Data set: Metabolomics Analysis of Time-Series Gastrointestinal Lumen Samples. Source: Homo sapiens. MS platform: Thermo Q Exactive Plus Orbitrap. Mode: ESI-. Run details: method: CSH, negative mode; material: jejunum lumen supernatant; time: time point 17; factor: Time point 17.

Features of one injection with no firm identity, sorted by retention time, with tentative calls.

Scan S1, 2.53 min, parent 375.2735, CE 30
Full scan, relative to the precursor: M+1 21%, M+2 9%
[117.0348,50] [C8H5O-]
[122.9506,6]
[138.9221,6]
[255.2317,100] [C16H31O2-]
[274.8818,27]
[314.8735,14]
-> Tentative composition C20H39O6-. This scan alone may not settle the call.

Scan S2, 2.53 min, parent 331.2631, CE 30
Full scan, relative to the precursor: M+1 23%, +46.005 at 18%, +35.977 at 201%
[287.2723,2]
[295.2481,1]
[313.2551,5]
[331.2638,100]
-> Ion formula C22H35O2-; adduct and structure open.

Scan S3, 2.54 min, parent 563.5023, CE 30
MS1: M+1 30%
[281.2475,100] [C18H33O2-]
-> Ion formula C36H67O4-; adduct and structure open. This ion alone may not settle the call.
